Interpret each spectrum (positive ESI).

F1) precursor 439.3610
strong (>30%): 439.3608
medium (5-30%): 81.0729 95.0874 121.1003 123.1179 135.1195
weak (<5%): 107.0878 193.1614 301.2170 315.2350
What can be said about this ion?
Ion C30H47O2+, likely [M+H]+ of C30H46O2; structure open. Likely class: Prenol lipids. This scan alone may not settle the call. tR 9.1 min.
Candidates for C30H46O2 [M+H]+, with the chance of each: Olean-12-ene-3,11-dione, CC1(C)CCC2(C)CCC3(C)C(=CC(=O)C4C5(C)CCC(=O)C(C)(C)C5CCC43C)C2C1 0.06 | CC1(CO)CCC2(C)CCC3(C)C(=CC(=O)C4C5(C)CC=CC(C)(C)C5CCC43C)C2C1 0.05 | CC1CCC2(C)CCC3(C)C(=CC(=O)C4C5(C)CCC(=O)C(C)(C)C5CCC43C)C2C1C 0.05 | other 0.84
Annotated peaks: 95.0874 C7H11+ | 107.0878 C8H11+ | 121.1003 C9H13+ | 123.1179 C9H15+ | 193.1614 C13H21O+ | 301.2170 C20H29O2+ | 315.2350 C21H31O2+ | 439.3608 C30H47O2+ (precursor)

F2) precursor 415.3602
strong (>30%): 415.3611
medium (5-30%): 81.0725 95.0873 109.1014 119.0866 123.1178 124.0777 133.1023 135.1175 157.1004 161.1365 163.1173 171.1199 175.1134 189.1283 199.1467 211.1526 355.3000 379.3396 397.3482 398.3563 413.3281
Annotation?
Best ion formula, uncertain: C28H47O2+. Likely class: Steroids and steroid derivatives. tR 9.2 min.
Candidates for C28H46O2 [M+H]+, with the chance of each: CC(C)CCCC(C)C1CCC2C3C(O)C=C4CC(=O)CC(C)C4(C)C3CCC12C 0.08 | CC(C)CCCC(C)C1CCC2C3C(O)C=C4CC(=O)C(C)CC4(C)C3CCC12C 0.07 | CC(C)CCCC(C)C1CCC2C3C(=O)C4CC45CC(O)CCC5(C)C3CCC12C 0.07 | CCC(C)CCCC(C)C1CCC2C3C(O)C=C4CC(=O)CCC4(C)C3CCC12C 0.06 | other 0.72
Annotated peaks: 95.0873 C7H11+ | 109.1014 C8H13+ | 119.0866 C9H11+ | 123.1178 C9H15+ | 133.1023 C10H13+ | 135.1175 C10H15+ | 157.1004 C12H13+ | 175.1134 C12H15O+ | 189.1283 C13H17O+ | 199.1467 C15H19+ | 355.3000 C25H39O+ (C3H8O lost) | 379.3396 C28H43+ (2 H2O lost) | 397.3482 C28H45O+ (H2O lost) | 415.3611 C28H47O2+ (precursor)

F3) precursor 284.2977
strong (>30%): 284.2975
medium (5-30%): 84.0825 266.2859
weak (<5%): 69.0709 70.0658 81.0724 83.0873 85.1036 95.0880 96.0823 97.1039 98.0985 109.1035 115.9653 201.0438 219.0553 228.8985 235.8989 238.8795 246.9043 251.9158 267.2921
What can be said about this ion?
Best ion formula, uncertain: C18H38NO+. This scan alone may not settle the call. tR 9.3 min.
Annotated peaks: 69.0709 C5H9+ | 70.0658 C4H8N+ | 83.0873 C6H11+ | 84.0825 C5H10N+ | 96.0823 C6H10N+ | 98.0985 C6H12N+ | 266.2859 C18H36N+ (H2O lost) | 284.2975 C18H38NO+ (precursor)

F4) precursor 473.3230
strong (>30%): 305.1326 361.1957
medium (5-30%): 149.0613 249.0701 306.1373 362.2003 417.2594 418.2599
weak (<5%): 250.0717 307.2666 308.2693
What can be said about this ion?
Ion C29H46O3P+, likely [M+H]+ of C29H45O3P; structure open. This scan alone may not settle the call. tR 9.3 min.
Candidates for C29H45O3P [M+H]+, with the chance of each: CC(C)(C)c1ccc(OP(C)(=O)Oc2ccc(C(C)(C)C)cc2C(C)(C)C)c(C(C)(C)C)c1 0.18 | bis(2,4-ditert-butylphenyl) methyl phosphite, COP(Oc1ccc(C(C)(C)C)cc1C(C)(C)C)Oc1ccc(C(C)(C)C)cc1C(C)(C)C 0.10 | Cc1cc(C(C)(C)C)c(OP(O)Oc2ccc(C(C)(C)C)cc2C(C)(C)C)c(C(C)(C)C)c1 0.08 | other 0.64
Annotated peaks: 305.1326 C17H22O3P+ | 361.1957 C21H30O3P+ | 417.2594 C25H38O3P+ (C4H8 lost)

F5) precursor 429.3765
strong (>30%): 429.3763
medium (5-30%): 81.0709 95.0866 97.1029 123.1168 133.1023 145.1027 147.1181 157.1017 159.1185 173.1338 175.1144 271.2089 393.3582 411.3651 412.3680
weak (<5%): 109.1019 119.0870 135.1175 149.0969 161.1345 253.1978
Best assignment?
Ion C29H49O2+, likely [M+H]+ of C29H48O2; structure open. tR 9.4 min.
Candidates for C29H48O2 [M+H]+, with the chance of each: CCC(CCC(C)C1CCC2C3C(=O)C=C4CC(O)CCC4(C)C3CCC12C)C(C)C 0.12 | CCC(CCC(C)C1CCC2C3C(C=O)=C4CC(O)CCC4(C)C3CCC12C)C(C)C 0.08 | Stigmastane-3,6-dione, CCC(CCC(C)C1CCC2C3CC(=O)C4CC(=O)CCC4(C)C3CCC12C)C(C)C 0.04 | other 0.76
Annotated peaks: 81.0709 C6H9+ | 95.0866 C7H11+ | 97.1029 C7H13+ | 109.1019 C8H13+ | 119.0870 C9H11+ | 123.1168 C9H15+ | 133.1023 C10H13+ | 135.1175 C10H15+ | 145.1027 C11H13+ | 147.1181 C11H15+ | 149.0969 C10H13O+ | 157.1017 C12H13+ | 159.1185 C12H15+ | 161.1345 C12H17+ | 173.1338 C13H17+ | 175.1144 C12H15O+ | 271.2089 C19H27O+ | 411.3651 C29H47O+ (H2O lost) | 429.3763 C29H49O2+ (precursor)

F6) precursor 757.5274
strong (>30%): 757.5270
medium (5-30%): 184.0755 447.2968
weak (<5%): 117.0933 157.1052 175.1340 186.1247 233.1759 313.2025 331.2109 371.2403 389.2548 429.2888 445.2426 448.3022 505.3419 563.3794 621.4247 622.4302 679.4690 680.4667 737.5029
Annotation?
Best ion formula, uncertain: C42H75N2NaO6P+. This ion alone may not settle the call. tR 9.4 min.
Annotated peaks: 175.1340 C9H19O3+ | 186.1247 C11H17NNa+ | 757.5270 C42H75N2NaO6P+ (precursor)

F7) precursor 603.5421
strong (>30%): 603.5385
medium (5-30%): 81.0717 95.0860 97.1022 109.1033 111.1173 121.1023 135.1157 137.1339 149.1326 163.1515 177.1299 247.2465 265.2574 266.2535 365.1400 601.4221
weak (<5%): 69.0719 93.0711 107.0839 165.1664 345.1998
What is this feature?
Best ion formula, uncertain: C39H71O4+. This scan alone may not settle the call. tR 9.5 min.
Annotated peaks: 69.0719 C5H9+ | 81.0717 C6H9+ | 93.0711 C7H9+ | 95.0860 C7H11+ | 97.1022 C7H13+ | 109.1033 C8H13+ | 111.1173 C8H15+ | 121.1023 C9H13+ | 135.1157 C10H15+ | 137.1339 C10H17+ | 149.1326 C11H17+ | 177.1299 C12H17O+ | 603.5385 C39H71O4+ (precursor)

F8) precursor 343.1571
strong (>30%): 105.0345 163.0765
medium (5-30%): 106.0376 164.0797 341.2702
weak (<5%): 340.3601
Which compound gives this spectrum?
Tentatively Di(propylene glycol) dibenzoate, CC(COCC(C)OC(=O)c1ccccc1)OC(=O)c1ccccc1 (C20H22O5, [M+H]+). Likely class: Benzene and substituted derivatives. tR 9.6 min.
Candidates for C20H22O5 [M+H]+, with the chance of each: Di(propylene glycol) dibenzoate, CC(COCC(C)OC(=O)c1ccccc1)OC(=O)c1ccccc1 0.61 | 2-(2-benzoyloxypropoxy)propyl benzoate, CC(COC(=O)c1ccccc1)OCC(C)OC(=O)c1ccccc1 0.11 | 3-(3-benzoyloxypropoxy)propyl benzoate, O=C(OCCCOCCCOC(=O)c1ccccc1)c1ccccc1 0.10 | 2-(1-benzoyloxypropan-2-yloxy)propyl benzoate, CC(COC(=O)c1ccccc1)OC(C)COC(=O)c1ccccc1 0.09 | other 0.09
Annotated peaks: 105.0345 C7H5O+ | 163.0765 C10H11O2+

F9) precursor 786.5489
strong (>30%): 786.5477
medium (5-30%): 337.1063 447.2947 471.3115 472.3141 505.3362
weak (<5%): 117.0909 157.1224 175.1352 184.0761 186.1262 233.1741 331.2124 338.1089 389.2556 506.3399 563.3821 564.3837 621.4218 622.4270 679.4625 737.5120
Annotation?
Best ion formula, uncertain: C44H78NNaO7P+. This ion alone may not settle the call. tR 9.6 min.

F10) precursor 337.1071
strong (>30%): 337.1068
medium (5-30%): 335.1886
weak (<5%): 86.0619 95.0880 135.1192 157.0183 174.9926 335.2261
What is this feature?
Best ion formula, uncertain: C18H18NaO5+. This scan alone may not settle the call. tR 9.7 min.

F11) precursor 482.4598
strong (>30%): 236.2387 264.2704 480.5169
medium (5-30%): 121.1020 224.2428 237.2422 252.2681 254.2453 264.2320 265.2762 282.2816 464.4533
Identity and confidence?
Likely the lipid Cer 30:1;O2 (C30H59NO3, [M+H]+). tR 9.8 min.
Annotated peaks: 121.1020 C9H13+ | 236.2387 C16H30N+ | 252.2681 C17H34N+ | 264.2320 C17H30NO+ | 264.2704 C18H34N+ | 282.2816 C18H36NO+

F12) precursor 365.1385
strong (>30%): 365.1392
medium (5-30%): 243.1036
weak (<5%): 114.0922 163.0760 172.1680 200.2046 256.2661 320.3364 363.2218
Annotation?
Best ion formula, uncertain: C20H22NaO5+. This scan alone may not settle the call. tR 9.8 min.

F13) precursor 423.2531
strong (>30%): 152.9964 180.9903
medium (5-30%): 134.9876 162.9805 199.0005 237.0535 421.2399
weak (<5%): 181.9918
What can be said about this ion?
Ion C20H40O7P+, likely [M+H]+ of C20H39O7P; structure open. This scan alone may not settle the call. tR 10.0 min.
Candidates for C20H39O7P [M+H]+, with the chance of each: dibutyl 2-dibutoxyphosphorylbutanedioate, CCCCOC(=O)CC(C(=O)OCCCC)P(=O)(OCCCC)OCCCC 0.26 | (1,4-dioctoxy-1,4-dioxobutan-2-yl)phosphonic acid, CCCCCCCCOC(=O)CC(C(=O)OCCCCCCCC)P(=O)(O)O 0.10 | other 0.64
Annotated peaks: 152.9964 C3H6O5P+ | 162.9805 C4H4O5P+ | 180.9903 C4H6O6P+ | 199.0005 C4H8O7P+ | 237.0535 C8H14O6P+

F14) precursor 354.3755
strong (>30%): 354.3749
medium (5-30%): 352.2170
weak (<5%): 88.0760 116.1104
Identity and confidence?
Ion formula C23H48NO+; adduct and structure open. This scan alone may not settle the call. tR 10.1 min.

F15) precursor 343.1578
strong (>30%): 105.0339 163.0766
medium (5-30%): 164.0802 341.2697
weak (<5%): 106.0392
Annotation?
Tentatively Di(propylene glycol) dibenzoate, CC(COCC(C)OC(=O)c1ccccc1)OC(=O)c1ccccc1 (C20H22O5, [M+H]+). Likely class: Benzene and substituted derivatives. tR 10.1 min.
Candidates for C20H22O5 [M+H]+, with the chance of each: Di(propylene glycol) dibenzoate, CC(COCC(C)OC(=O)c1ccccc1)OC(=O)c1ccccc1 0.61 | 2-(2-benzoyloxypropoxy)propyl benzoate, CC(COC(=O)c1ccccc1)OCC(C)OC(=O)c1ccccc1 0.11 | 3-(3-benzoyloxypropoxy)propyl benzoate, O=C(OCCCOCCCOC(=O)c1ccccc1)c1ccccc1 0.10 | 2-(1-benzoyloxypropan-2-yloxy)propyl benzoate, CC(COC(=O)c1ccccc1)OC(C)COC(=O)c1ccccc1 0.09 | other 0.09
Annotated peaks: 105.0339 C7H5O+ | 163.0766 C10H11O2+

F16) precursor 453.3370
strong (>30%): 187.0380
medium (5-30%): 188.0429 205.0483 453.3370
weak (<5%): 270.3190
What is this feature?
Best ion formula, uncertain: C28H46NaO3+. This ion alone may not settle the call. tR 10.2 min.

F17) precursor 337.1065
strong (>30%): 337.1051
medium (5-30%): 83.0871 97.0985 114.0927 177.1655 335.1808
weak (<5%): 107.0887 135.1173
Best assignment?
Best ion formula, uncertain: C18H18NaO5+. This scan alone may not settle the call. tR 10.2 min.

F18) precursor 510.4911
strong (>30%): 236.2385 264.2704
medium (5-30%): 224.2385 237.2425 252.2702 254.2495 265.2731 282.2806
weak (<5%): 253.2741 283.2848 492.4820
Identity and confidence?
Tentatively the lipid Cer 32:1;O2 (C32H63NO3, [M+H]+). tR 10.3 min.
Annotated peaks: 224.2385 C15H30N+ | 236.2385 C16H30N+ | 252.2702 C17H34N+ | 254.2495 C16H32NO+ | 264.2704 C18H34N+ | 282.2806 C18H36NO+

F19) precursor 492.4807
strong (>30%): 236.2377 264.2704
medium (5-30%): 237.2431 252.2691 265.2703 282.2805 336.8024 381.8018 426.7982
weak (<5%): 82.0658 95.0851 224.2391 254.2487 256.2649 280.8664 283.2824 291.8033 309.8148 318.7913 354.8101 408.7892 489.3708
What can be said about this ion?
Best ion formula, uncertain: C32H62NO2+. This ion alone may not settle the call. tR 10.3 min.
Annotated peaks: 224.2391 C15H30N+ | 236.2377 C16H30N+ | 252.2691 C17H34N+ | 254.2487 C16H32NO+ | 264.2704 C18H34N+ | 282.2805 C18H36NO+

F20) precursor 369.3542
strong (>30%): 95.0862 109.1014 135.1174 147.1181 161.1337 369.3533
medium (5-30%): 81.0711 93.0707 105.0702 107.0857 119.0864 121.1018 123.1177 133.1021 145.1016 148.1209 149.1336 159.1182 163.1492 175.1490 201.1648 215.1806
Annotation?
Ion C27H45+, likely [M+H-2H2O]+ of C27H48O2; structure open. Likely class: Steroids and steroid derivatives. This scan alone may not settle the call. tR 10.5 min.
Candidates for C27H48O2 [M+H-2H2O]+, with the chance of each: 5-beta-cholestan-3-beta,6-beta-diol, CC(C)CCCC(C)C1CCC2C3CC(O)C4CC(O)CCC4(C)C3CCC12C 0.10 | CC(C)CCCC(C)C1CCC2C3CCC4CC(O)CC(O)C4(C)C3CCC12C 0.05 | 5beta-cholestane-3alpha,7alpha-diol, CC(C)CCCC(C)C1CCC2C3C(O)CC4CC(O)CCC4(C)C3CCC12C 0.04 | 5alpha-Hydroxycholesterol, CC(C)CCCC(C)C1CCC2C3CCC4(O)CC(O)CCC4(C)C3CCC12C 0.04 | other 0.77
Annotated peaks: 81.0711 C6H9+ | 93.0707 C7H9+ | 95.0862 C7H11+ | 105.0702 C8H9+ | 107.0857 C8H11+ | 109.1014 C8H13+ | 119.0864 C9H11+ | 121.1018 C9H13+ | 123.1177 C9H15+ | 133.1021 C10H13+ | 135.1174 C10H15+ | 145.1016 C11H13+ | 147.1181 C11H15+ | 149.1336 C11H17+ | 159.1182 C12H15+ | 161.1337 C12H17+ | 163.1492 C12H19+ | 175.1490 C13H19+ | 201.1648 C15H21+ | 215.1806 C16H23+ | 369.3533 C27H45+ (precursor)

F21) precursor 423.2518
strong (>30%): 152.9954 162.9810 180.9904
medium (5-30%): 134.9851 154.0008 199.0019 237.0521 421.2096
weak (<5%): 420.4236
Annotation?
Ion C20H40O7P+, likely [M+H]+ of C20H39O7P; structure open. This scan alone may not settle the call. tR 10.5 min.
Candidates for C20H39O7P [M+H]+, with the chance of each: dibutyl 2-dibutoxyphosphorylbutanedioate, CCCCOC(=O)CC(C(=O)OCCCC)P(=O)(OCCCC)OCCCC 0.26 | (1,4-dioctoxy-1,4-dioxobutan-2-yl)phosphonic acid, CCCCCCCCOC(=O)CC(C(=O)OCCCCCCCC)P(=O)(O)O 0.10 | other 0.64
Annotated peaks: 134.9851 C3H4O4P+ | 152.9954 C3H6O5P+ | 162.9810 C4H4O5P+ | 180.9904 C4H6O6P+ | 237.0521 C8H14O6P+

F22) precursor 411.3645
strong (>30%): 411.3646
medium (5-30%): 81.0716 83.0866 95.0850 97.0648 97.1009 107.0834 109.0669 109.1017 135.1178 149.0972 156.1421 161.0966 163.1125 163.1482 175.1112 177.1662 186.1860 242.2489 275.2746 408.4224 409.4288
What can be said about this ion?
Ion C29H47O+, likely [M+H]+ of C29H46O; structure open. Likely class: Steroids and steroid derivatives. This scan alone may not settle the call. tR 10.6 min.
Candidates for C29H46O [M+H]+, with the chance of each: Stigmasta-4,6-dien-3-one, CCC(CCC(C)C1CCC2C3C=CC4=CC(=O)CCC4(C)C3CCC12C)C(C)C 0.32 | Stigmasta-3,5-dien-7-one, CCC(CCC(C)C1CCC2C3C(=O)C=C4C=CCCC4(C)C3CCC12C)C(C)C 0.06 | other 0.62
Annotated peaks: 81.0716 C6H9+ | 83.0866 C6H11+ | 95.0850 C7H11+ | 97.0648 C6H9O+ | 97.1009 C7H13+ | 109.0669 C7H9O+ | 109.1017 C8H13+ | 135.1178 C10H15+ | 149.0972 C10H13O+ | 161.0966 C11H13O+ | 163.1125 C11H15O+ | 163.1482 C12H19+ | 175.1112 C12H15O+ | 177.1662 C13H21+ | 275.2746 C20H35+ | 411.3646 C29H47O+ (precursor)

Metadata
Sample origin: Homo sapiens
Instrument: maXis
Preparation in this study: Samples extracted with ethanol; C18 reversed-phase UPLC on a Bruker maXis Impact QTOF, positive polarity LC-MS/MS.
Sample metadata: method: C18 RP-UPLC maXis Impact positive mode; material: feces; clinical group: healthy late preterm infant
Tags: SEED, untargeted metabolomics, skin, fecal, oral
